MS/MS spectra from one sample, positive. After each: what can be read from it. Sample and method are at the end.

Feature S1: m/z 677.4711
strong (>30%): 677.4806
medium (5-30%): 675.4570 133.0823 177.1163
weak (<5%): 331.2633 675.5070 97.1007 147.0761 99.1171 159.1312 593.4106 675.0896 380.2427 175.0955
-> By mass alone: 99.1171 C7H15+, 97.1007 C7H13+. tR 405 s.

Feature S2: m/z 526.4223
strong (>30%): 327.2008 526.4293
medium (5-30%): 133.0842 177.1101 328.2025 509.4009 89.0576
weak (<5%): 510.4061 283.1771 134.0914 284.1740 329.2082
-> Best ion formula, uncertain: C34H56NO3+. This ion alone may not settle the call. tR 416 s.

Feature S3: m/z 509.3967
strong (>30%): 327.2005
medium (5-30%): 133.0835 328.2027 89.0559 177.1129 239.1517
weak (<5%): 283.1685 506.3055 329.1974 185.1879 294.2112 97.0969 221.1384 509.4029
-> Best ion formula, uncertain: C34H53O3+. A better scan would help confirm this. Much of the strong signal is not assigned to this ion. tR 416 s.

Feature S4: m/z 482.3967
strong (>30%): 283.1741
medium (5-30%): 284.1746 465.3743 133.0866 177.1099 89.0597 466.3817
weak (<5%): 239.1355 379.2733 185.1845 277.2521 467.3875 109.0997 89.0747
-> Best ion formula, uncertain: C32H52NO2+. This ion alone may not settle the call. Much of the strong signal is not assigned to this ion. tR 417 s.

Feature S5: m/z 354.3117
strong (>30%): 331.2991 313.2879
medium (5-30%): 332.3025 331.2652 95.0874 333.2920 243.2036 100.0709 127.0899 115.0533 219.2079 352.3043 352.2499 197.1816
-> Best ion formula, uncertain: C23H41NNa+. This ion alone may not settle the call. Much of the strong signal is not assigned to this ion. tR 419 s.

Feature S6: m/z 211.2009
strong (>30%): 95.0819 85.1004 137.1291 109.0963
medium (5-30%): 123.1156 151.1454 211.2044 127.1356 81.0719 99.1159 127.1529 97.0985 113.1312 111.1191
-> Unassigned. tR 420 s.

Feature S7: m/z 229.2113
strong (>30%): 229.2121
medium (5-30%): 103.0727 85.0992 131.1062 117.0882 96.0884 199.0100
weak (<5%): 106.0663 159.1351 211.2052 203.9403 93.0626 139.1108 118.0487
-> Unassigned. tR 423 s.

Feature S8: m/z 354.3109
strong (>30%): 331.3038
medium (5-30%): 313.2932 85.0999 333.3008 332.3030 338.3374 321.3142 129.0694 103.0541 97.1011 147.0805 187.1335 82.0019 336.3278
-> By mass alone: 97.1011 C7H13+, 85.0999 C6H13+. tR 427 s.

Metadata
Species: Homo sapiens
Mass spectrometer: maXis
Preparation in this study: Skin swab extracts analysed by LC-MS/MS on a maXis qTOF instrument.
Sample metadata: material: skin swab extract
Title: skin swabs
Tags: skin swabs, lesions
